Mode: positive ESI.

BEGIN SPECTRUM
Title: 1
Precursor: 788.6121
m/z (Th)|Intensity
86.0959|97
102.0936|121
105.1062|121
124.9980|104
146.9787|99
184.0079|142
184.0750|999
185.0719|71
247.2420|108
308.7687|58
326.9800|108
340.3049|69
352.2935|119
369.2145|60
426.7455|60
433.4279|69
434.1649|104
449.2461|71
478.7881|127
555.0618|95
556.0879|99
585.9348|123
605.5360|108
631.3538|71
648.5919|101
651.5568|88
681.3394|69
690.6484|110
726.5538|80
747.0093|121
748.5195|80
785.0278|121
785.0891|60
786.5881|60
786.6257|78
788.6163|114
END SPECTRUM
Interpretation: Ion C44H87NO8P+, likely [M+H]+ of C44H86NO8P; structure open. It comes off at 7.3 min.

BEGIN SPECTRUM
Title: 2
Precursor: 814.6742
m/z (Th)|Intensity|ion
133.0995|115|
157.9713|60|
180.8936|77|
184.0740|999|
184.1188|64|
208.0146|131|C9H7NO3P+
216.8654|110|
256.9504|74|
287.0443|86|
335.2164|76|
337.0277|60|
342.3069|72|
438.9002|86|
453.1737|88|
502.3108|52|
551.4996|119|
552.5225|89|
577.5167|52|C37H69O4+
610.6491|58|C40H84NO2+
617.0319|55|
631.5745|57|
647.3329|52|
673.0173|52|
673.5021|57|
674.6582|58|C41H89NO3P+
676.6424|52|C40H87NO4P+
687.9669|62|
695.4587|57|
725.5532|52|
736.9490|72|
747.1942|81|
770.9681|84|
780.5685|105|
797.6723|72|
811.6848|76|
814.6834|91|
END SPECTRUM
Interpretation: Tentative composition C47H93NO7P+. This ion alone may not settle the call. (p = 0.59). It comes off at 7.6 min.

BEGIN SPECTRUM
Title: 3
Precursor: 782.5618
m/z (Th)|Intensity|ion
69.0449|122|
146.9800|134|
171.9462|168|
184.0733|999|
185.0883|131|
203.0587|81|
239.1086|104|C16H15O2+
240.8361|171|
264.2602|173|
331.8328|115|
371.2688|164|
440.4380|81|
444.7119|83|
455.1433|150|
520.5161|88|
536.8925|104|
542.4741|131|
546.4832|92|
546.5947|104|C38H76N+
581.1958|108|
586.1230|152|
590.9454|83|
597.0013|83|
597.4865|104|
597.4970|92|
598.9943|97|
599.4932|118|
601.9754|88|
666.4772|88|
666.5195|187|
667.4898|118|
667.6285|97|
683.5782|95|
711.8677|131|
725.5496|224|
726.5620|143|
END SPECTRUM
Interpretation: Tentative composition C42H82NNaO8P+. A better scan would help confirm this. (p = 0.77). It comes off at 7.7 min.

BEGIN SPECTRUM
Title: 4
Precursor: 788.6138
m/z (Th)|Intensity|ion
86.0941|67|
87.0430|74|C4H7O2+
117.0888|81|
146.9866|60|
151.0016|68|
168.0069|67|
184.0742|999|
185.0749|125|
256.9406|69|
282.2717|82|
364.3152|49|
392.7282|47|
397.9810|110|
424.6909|64|
456.7688|42|
463.1808|42|
529.2736|63|
548.6086|59|C38H78N+
568.9969|50|
576.5039|53|
605.5356|49|
605.5687|184|
605.6044|43|
606.5391|40|
618.3702|57|
647.6156|52|C39H84O4P+
649.5172|48|C36H74O7P+
651.5724|52|C37H80O6P+
669.2523|49|
673.6202|45|
689.6306|68|
700.5734|42|
725.5517|63|C42H78O7P+ loss of C2H9NO
745.4967|49|
747.4761|50|
786.4715|52|
END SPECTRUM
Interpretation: Likely the lipid PC 36:1 (C44H86NO8P, [M+H]+). (p = 0.74). It comes off at 7.8 min.

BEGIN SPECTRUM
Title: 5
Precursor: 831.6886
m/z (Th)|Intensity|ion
153.1244|77|
184.0737|999|
185.0855|97|
236.2462|106|
240.2410|94|
251.0639|80|
252.2654|99|
252.3001|85|
264.2665|156|C18H34N+
313.2632|72|
316.8267|65|
366.3669|111|
384.3822|77|C24H50NO2+
412.9991|92|
447.0245|77|
487.0532|80|
551.4945|70|
575.4890|104|
577.5210|94|C37H69O4+
593.5285|64|
630.5988|79|
630.6281|139|
632.6234|116|
648.6068|101|
652.6283|77|
687.6140|87|
690.6646|69|
692.6406|90|
696.2341|77|
736.6948|85|
740.1194|106|
774.6373|70|C44H89NO7P+ loss of C3H7N
776.5245|67|
777.4498|64|
786.5607|82|
829.5471|72|
END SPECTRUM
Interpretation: Tentative composition C47H96N2O7P+. A better scan would help confirm this. (p = 0.70). It comes off at 7.8 min.

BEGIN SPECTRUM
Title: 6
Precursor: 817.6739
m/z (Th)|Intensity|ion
125.9556|57|
143.8602|109|
164.9267|96|
173.0950|66|C12H13O+
184.0744|999|
185.0733|96|
274.1288|92|
325.2392|59|
337.3559|72|C22H45N2+
349.7797|54|
442.2545|62|
468.7978|57|
497.2310|81|
527.2998|61|
531.4069|62|
572.5064|57|
609.1415|57|
613.5207|66|
628.9888|96|
632.8934|82|
647.5195|67|
673.5119|72|C38H74O7P+
674.6060|52|C43H80NO4+
675.6313|173|
676.6331|163|C40H87NO4P+
677.6427|76|
761.2618|66|
793.5057|57|
796.6109|62|
797.6772|66|
810.6536|57|
811.0782|57|
813.6901|81|
814.6940|54|
815.6998|66|
816.1586|82|
END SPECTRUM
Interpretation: A weak lead: PC O-38:2, C46H90NO7P, [M+NH4]+. A better scan would help confirm this. (p = 0.67). It comes off at 7.8 min.

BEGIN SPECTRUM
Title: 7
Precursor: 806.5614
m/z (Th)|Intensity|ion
58.0620|70|
104.1081|107|C5H14NO+
124.9960|152|
140.0732|162|
176.2134|111|
184.0743|999|
185.0748|100|
222.9733|162|
256.9568|75|
313.2740|90|C19H37O3+
353.2685|117|
363.1706|137|
365.9298|100|
385.0103|70|
413.2499|128|
463.2197|135|C23H37NaO6P+
491.1024|73|
512.6595|96|
564.6104|98|C38H78NO+
596.1131|92|
625.5143|83|
629.0342|81|
638.9645|87|
664.4635|132|C36H68NNaO6P+
666.4839|70|
666.5865|85|
687.4470|87|
705.7397|87|
736.7871|109|
747.4877|115|C41H73NaO8P+ loss of C3H9N
749.4890|117|
751.5093|141|
780.6407|77|
782.5970|79|
803.6627|81|
804.5372|85|
END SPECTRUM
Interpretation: Tentative composition C44H82NNaO8P+. This ion alone may not settle the call. (p = 0.64). It comes off at 7.8 min.

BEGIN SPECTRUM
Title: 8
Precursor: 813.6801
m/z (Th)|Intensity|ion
77.0073|134|
98.9806|92|
104.1070|109|C5H14NO+
120.9665|123|
125.0028|87|
146.9839|80|C4H4O4P+
158.8871|110|
164.9219|92|
166.1572|100|
166.9576|119|
184.0739|999|
184.9777|134|
185.0724|150|
208.0061|103|
242.2762|116|
309.2936|87|
381.7567|90|
382.1957|105|
397.7597|109|
446.1809|105|
454.0801|71|
471.2637|67|
523.1414|62|
575.4887|83|C32H68N2O4P+
577.5125|63|
578.8125|71|
592.5856|62|
598.5865|60|
654.6318|60|
657.6105|60|
667.4805|87|
675.5989|98|
676.6324|69|C40H87NO4P+
752.6166|134|
756.5209|78|
775.1748|63|
END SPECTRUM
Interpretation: Tentative composition C47H94N2O6P+. (p = 0.63). It comes off at 7.8 min.

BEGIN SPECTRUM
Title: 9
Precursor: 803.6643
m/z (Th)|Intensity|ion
71.1016|86|
117.0587|86|
134.0023|82|
142.9533|79|C4O4P+
146.9837|86|C4H4O4P+
163.0736|67|
184.0738|999|
185.0783|177|
247.2392|64|C13H31N2O2+
264.2653|88|
265.2619|100|C17H33N2+
291.2085|91|
295.1602|73|
311.0017|64|
323.3100|74|
331.8619|67|
339.2821|77|
366.2379|113|C17H37NO5P+
398.3582|85|
467.2500|67|
476.9897|71|
517.0391|82|
523.2455|68|
539.3967|103|
549.2052|64|
620.5674|83|
632.9489|73|
637.5633|70|
659.6047|79|
661.6018|101|
661.6389|76|
662.6163|76|C39H85NO4P+
665.5399|86|
682.5862|68|
740.5688|67|
780.5295|68|
END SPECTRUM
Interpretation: Likely the lipid SM 40:1;O3 (C45H91N2O7P, [M+H]+). (p = 0.74). It comes off at 7.9 min.

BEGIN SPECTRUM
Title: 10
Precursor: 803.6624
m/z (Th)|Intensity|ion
95.0841|119|
115.0757|100|C6H11O2+
183.9462|102|
184.0738|999|
185.0722|123|
196.1725|75|
229.2051|115|
239.2378|115|C16H31O+
241.0707|104|
264.2700|86|C18H34N+
274.7910|115|
299.8712|73|
341.0612|77|
342.3142|79|C24H40N+
353.2684|85|C21H37O4+
372.7374|69|
373.2710|85|
410.2408|69|
413.0398|71|
516.2529|104|
549.4661|71|C31H66O5P+
602.5904|96|C40H76NO2+
603.5228|77|
651.0657|90|
659.5960|138|
660.5902|106|
661.6036|129|
662.6339|138|
663.6234|69|
663.8180|81|
668.2196|94|
704.6733|110|C42H91NO4P+ loss of C3HNO3
741.5214|86|
747.5203|79|
774.3220|71|
801.7028|106|
END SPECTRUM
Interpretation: A weak lead: SM 40:1;O3, C45H91N2O7P, [M+H]+. (p = 0.57). It comes off at 8.3 min.

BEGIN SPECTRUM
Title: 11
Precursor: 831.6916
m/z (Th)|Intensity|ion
81.9780|83|
127.1140|64|
135.1184|93|
140.0779|75|
142.0493|93|C6H8NO3+
146.9862|92|
164.8940|64|
166.1059|104|
183.1921|80|
184.0741|999|
185.0768|173|
227.1873|78|
252.2688|90|C17H34N+
256.9568|63|
264.2646|225|
302.1337|81|
308.1234|81|C12H23NO6P+
321.2689|69|
394.1205|67|
437.1904|69|
494.4297|75|C27H61NO4P+
500.2770|72|
545.8936|70|
593.7956|74|
619.6223|69|C45H79+
630.6072|149|
648.6365|133|
687.6230|66|
689.6439|132|
729.3762|98|
759.0157|63|
770.6102|67|
784.4668|66|
788.9663|78|
825.6652|77|
831.6882|63|C47H96N2O7P+ (precursor)
END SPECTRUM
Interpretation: Tentative composition C47H96N2O7P+. A better scan would help confirm this. (p = 0.72). It comes off at 8.4 min.

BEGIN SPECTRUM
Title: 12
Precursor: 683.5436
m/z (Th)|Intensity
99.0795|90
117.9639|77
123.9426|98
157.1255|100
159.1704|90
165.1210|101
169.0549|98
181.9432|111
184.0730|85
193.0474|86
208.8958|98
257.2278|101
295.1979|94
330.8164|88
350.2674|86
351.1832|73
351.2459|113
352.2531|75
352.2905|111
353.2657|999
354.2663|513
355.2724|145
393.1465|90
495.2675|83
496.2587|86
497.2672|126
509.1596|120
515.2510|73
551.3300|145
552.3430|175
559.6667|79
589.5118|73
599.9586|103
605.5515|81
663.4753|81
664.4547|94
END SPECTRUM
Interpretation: Composition C38H76NaO8+; not identified further. A better scan would help confirm this. Some main peaks are unassigned, so the spectrum may be mixed. It comes off at 8.4 min.

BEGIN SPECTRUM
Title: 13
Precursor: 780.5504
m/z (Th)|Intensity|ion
80.9481|142|
86.0978|151|C5H12N+
87.0967|109|
130.9001|114|
146.9841|433|C4H4O4P+
164.0090|130|
184.0726|999|
188.0831|159|
287.9069|97|
313.2772|149|
398.3221|151|
425.9986|107|
455.1897|95|
465.2622|142|C22H42O8P+
509.1319|128|
513.0911|144|
531.2006|104|
575.4876|104|
578.5197|102|
597.4774|130|
598.4850|135|
598.5428|161|
601.4875|102|
607.3911|92|
628.4653|111|C35H67NO6P+
666.4739|135|
667.5100|99|
687.6378|97|
694.0001|99|
721.4782|327|C41H70O8P+ loss of C3H9N
722.4953|166|
725.5521|166|C42H78O7P+ loss of C2HNO
726.5630|301|
777.5255|121|
778.5530|97|
780.5592|244|
END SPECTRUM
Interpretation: A weak lead: PC 36:4;O, C44H80NO9P, [M+H-H2O]+. (p = 0.57). It comes off at 8.5 min.

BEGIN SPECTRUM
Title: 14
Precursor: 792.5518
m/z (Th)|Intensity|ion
128.1086|125|
142.9342|100|
155.0144|95|
164.0064|95|
167.9786|116|
184.0743|999|
184.1008|110|
185.0771|101|
186.0784|166|
244.9128|83|
253.1944|85|
265.2692|100|
290.9708|83|
338.0389|75|
352.2824|71|C21H38NO3+
380.1536|71|
421.0405|71|
421.2730|73|
458.0229|90|
526.3238|105|
556.2240|83|
605.5510|243|C39H73O4+
606.5615|108|
606.6663|73|
619.5372|85|
637.8990|75|
649.5290|81|C40H74O4P+
651.5240|105|
652.5339|105|
653.1157|81|
653.5521|128|C43H73O4+
693.6034|88|
781.5288|81|
788.0162|75|
789.6265|120|
790.6119|83|
END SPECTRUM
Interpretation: Tentative composition C45H79NO8P+. Class: Glycerophospholipids. (p = 0.74). It comes off at 8.7 min.

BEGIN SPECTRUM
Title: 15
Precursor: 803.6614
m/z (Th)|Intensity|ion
80.9731|96|H2O3P+
86.0572|82|
125.0003|94|C2H6O4P+
156.0382|56|
181.1260|82|
183.7869|68|
184.0734|999|
185.0758|131|
226.9533|71|
252.2653|60|
264.2632|82|
265.2465|59|
265.9838|78|
266.9911|64|
277.2246|80|
297.2776|59|C19H37O2+
308.2939|60|C20H38NO+
352.8571|61|
389.2534|67|
397.2951|88|
441.9742|71|
458.1164|81|
565.4507|66|
586.4980|67|C34H69NO4P+
603.5318|87|
617.4015|61|
620.5271|63|
620.6042|60|
661.6122|75|
662.6187|59|C39H85NO4P+
739.0055|61|
745.4827|74|
761.5906|67|
785.4402|63|
801.6793|105|
803.6646|67|C45H92N2O7P+ (precursor)
END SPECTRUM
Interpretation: A weak lead: SM 40:0;O4, C45H93N2O8P, [M+H-H2O]+. (p = 0.57). It comes off at 8.7 min.

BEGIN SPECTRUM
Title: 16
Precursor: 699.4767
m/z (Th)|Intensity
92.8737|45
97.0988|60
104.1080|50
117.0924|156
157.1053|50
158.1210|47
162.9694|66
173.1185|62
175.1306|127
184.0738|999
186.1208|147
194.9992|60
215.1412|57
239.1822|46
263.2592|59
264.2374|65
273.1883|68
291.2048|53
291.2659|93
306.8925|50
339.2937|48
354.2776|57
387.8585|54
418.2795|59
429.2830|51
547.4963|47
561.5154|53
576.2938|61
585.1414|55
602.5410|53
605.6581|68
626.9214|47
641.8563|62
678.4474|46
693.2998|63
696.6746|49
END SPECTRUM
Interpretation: Small ions: 117.0924 C6H13O2+, 104.1080 C5H14NO+. No confident formula. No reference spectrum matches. It comes off at 9.1 min.

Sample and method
Instrument: maXis
Run type: blank
Data set: CF Strains ASM Media
Accession: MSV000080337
